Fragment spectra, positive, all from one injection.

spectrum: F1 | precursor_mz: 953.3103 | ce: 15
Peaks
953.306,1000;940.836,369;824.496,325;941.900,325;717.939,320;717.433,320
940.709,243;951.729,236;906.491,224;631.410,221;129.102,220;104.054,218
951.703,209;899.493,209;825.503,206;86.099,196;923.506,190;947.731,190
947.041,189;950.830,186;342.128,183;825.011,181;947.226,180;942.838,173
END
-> Reads as multiply charged ion. This ion alone may not settle the call. (p = 0.90) The spectrum may be mixed. Eluted at 14.4 min.

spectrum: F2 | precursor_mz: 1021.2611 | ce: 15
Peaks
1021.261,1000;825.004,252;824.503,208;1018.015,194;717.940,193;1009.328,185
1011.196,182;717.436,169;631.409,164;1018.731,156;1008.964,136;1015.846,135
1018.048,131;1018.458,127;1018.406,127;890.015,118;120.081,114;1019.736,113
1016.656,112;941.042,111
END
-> Reads as multiply charged ion. This ion alone may not settle the call. (p = 0.90) The spectrum may be mixed. Eluted at 14.4 min.

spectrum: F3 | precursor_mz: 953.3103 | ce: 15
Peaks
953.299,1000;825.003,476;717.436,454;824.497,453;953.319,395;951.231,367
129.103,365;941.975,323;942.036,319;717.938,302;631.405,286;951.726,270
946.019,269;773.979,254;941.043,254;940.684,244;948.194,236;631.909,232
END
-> Reads as multiply charged ion. This ion alone may not settle the call. (p = 0.90) The spectrum may be mixed. Eluted at 14.4 min.

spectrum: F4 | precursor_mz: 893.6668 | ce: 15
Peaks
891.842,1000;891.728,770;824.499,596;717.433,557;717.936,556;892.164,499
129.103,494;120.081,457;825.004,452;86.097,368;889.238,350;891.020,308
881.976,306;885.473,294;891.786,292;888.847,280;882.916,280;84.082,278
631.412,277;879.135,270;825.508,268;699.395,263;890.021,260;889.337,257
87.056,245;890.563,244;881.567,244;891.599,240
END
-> Reads as multiply charged ion. This ion alone may not settle the call. (p = 0.90) The spectrum may be mixed. Eluted at 14.5 min.

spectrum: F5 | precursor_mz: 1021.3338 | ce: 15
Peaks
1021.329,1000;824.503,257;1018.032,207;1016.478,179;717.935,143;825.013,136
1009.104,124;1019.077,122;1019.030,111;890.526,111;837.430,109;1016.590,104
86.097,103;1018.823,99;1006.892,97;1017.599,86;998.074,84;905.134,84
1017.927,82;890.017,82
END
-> Reads as multiply charged ion. This ion alone may not settle the call. (p = 0.90) The spectrum may be mixed. Eluted at 14.5 min.

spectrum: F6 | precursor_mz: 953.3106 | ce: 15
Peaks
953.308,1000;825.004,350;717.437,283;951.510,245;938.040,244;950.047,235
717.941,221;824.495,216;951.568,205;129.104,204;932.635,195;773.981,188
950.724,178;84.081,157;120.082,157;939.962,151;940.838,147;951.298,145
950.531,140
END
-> Reads as multiply charged ion. This ion alone may not settle the call. (p = 0.90) The spectrum may be mixed. Eluted at 14.5 min.

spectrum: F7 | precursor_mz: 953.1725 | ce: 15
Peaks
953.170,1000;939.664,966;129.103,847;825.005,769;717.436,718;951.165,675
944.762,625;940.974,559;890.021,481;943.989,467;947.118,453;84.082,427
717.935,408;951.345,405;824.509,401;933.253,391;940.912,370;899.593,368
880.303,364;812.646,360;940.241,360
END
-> Reads as multiply charged ion. This ion alone may not settle the call. (p = 0.90) The spectrum may be mixed. Eluted at 14.5 min.

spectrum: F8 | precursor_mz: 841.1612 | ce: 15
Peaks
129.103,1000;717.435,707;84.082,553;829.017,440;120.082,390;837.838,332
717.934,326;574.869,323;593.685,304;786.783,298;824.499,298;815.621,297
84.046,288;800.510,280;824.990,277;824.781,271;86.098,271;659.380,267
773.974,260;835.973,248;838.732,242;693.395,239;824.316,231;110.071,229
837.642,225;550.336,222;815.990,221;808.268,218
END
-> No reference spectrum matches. Formula: undetermined. The spectrum may be mixed. Eluted at 14.5 min.

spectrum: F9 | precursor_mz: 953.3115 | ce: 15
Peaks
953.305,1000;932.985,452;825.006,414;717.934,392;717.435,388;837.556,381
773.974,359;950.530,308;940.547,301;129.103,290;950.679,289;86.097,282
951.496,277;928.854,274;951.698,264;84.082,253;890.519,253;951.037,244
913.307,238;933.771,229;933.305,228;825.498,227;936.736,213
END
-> Reads as multiply charged ion. This ion alone may not settle the call. (p = 0.90) The spectrum may be mixed. Eluted at 14.6 min.

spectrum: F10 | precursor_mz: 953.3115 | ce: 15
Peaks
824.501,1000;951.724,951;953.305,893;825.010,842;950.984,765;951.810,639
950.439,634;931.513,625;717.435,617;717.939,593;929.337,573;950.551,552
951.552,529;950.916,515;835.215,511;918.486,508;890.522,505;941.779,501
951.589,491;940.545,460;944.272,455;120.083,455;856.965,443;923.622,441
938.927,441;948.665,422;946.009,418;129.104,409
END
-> Reads as multiply charged ion. This ion alone may not settle the call. (p = 0.90) The spectrum may be mixed. Eluted at 14.6 min.

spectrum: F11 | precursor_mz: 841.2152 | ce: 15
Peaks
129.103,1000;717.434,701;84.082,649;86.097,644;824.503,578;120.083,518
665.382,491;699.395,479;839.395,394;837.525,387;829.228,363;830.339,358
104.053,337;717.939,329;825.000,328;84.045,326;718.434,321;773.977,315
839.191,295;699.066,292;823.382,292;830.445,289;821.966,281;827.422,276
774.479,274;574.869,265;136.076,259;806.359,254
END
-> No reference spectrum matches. Formula: undetermined. The spectrum may be mixed. Eluted at 14.6 min.

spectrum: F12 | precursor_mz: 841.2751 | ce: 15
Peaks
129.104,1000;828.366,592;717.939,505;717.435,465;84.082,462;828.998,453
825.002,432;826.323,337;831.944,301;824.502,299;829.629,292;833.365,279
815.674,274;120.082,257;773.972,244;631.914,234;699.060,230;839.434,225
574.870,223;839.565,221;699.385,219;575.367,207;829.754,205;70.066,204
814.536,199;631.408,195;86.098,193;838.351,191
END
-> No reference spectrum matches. Formula: undetermined. The spectrum may be mixed. Eluted at 14.6 min.

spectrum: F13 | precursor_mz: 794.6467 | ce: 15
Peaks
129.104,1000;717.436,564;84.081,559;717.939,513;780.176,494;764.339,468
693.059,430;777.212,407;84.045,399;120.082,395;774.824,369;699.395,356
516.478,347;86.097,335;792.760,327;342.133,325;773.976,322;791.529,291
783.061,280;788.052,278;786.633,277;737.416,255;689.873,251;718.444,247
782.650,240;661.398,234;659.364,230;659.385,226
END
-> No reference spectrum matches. Formula: undetermined. The spectrum may be mixed. Eluted at 14.6 min.

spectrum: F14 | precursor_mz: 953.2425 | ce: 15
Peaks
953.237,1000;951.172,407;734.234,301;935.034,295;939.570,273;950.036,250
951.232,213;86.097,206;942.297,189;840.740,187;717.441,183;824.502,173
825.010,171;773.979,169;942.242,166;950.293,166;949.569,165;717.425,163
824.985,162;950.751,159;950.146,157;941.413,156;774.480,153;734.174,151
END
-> Reads as multiply charged ion. This ion alone may not settle the call. (p = 0.90) The spectrum may be mixed. Eluted at 14.7 min.

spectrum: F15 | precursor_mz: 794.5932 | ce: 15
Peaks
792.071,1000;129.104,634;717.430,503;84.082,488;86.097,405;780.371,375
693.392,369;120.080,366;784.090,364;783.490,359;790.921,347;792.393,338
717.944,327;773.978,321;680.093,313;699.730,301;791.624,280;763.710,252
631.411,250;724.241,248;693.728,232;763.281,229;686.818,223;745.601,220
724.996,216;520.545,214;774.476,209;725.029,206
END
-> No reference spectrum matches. Formula: undetermined. The spectrum may be mixed. Eluted at 14.7 min.

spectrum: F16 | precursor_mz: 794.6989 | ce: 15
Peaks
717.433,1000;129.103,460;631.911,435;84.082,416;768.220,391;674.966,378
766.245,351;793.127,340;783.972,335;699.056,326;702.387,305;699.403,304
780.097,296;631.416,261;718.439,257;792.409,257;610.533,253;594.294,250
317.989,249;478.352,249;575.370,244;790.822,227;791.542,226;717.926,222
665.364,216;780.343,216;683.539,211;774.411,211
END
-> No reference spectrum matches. Formula: undetermined. The spectrum may be mixed. Eluted at 14.7 min.

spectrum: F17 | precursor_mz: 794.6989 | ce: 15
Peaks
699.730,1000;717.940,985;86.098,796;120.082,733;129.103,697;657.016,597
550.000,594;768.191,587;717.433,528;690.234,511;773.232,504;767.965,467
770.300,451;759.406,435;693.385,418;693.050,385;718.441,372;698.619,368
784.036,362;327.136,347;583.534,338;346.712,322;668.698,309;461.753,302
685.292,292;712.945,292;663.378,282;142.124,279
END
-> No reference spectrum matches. Formula: undetermined. The spectrum may be mixed. Eluted at 14.7 min.

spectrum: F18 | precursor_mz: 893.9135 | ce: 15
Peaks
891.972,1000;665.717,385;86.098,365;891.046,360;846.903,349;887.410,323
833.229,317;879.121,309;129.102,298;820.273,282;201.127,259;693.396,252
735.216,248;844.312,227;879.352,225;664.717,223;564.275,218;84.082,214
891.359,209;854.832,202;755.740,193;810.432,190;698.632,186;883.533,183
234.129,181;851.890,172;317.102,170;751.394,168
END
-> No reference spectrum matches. Formula: undetermined. The spectrum may be mixed. Eluted at 14.8 min.

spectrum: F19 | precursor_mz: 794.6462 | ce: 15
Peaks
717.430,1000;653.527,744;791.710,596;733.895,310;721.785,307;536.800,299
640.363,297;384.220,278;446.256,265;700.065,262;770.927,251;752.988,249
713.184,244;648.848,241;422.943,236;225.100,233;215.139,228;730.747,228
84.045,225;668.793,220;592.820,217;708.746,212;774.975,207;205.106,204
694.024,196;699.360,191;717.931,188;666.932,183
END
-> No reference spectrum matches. Formula: undetermined. The spectrum may be mixed. Eluted at 14.8 min.

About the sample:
Instrument: Waters SYNAPT G2-S
